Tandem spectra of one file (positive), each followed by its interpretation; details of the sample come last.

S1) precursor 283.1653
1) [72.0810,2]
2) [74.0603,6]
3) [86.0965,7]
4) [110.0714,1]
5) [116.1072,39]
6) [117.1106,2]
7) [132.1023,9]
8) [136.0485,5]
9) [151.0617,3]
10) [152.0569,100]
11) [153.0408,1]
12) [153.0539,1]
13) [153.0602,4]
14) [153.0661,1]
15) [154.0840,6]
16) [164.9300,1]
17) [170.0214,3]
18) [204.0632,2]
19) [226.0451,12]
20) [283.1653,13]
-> Low-mass fragments fit 132.1023 C6H14NO2+, 116.1072 C6H14NO+, 86.0965 C5H12N+. tR 0.4 min.

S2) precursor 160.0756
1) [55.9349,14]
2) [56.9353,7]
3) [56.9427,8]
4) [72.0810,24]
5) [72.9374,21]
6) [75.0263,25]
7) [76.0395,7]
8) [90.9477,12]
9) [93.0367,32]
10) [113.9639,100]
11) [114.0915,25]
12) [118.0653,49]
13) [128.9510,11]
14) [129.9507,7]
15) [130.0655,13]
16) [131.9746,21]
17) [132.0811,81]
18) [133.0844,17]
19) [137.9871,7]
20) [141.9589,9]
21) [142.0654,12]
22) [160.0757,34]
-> Neutral losses: H2O to 142.0654, CO to 132.0811, CH2O to 130.0655, C2H2O to 118.0653. [M+H]+ of C10H9NO, probably Indole-3-acetaldehyde, O=CCc1c[nH]c2ccccc12. tR 1.0 min.

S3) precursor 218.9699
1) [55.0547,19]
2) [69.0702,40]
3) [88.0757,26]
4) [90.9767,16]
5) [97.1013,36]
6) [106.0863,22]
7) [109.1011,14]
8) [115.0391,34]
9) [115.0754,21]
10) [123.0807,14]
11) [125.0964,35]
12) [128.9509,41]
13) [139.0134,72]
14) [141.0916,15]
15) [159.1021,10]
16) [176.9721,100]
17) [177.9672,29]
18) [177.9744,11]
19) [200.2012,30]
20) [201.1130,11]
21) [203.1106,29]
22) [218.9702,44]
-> Neutral losses: SO3 to 139.0134. tR 3.0 min.

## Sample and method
Organism or sample type: Homo sapiens
MS platform: Q Exactive
Study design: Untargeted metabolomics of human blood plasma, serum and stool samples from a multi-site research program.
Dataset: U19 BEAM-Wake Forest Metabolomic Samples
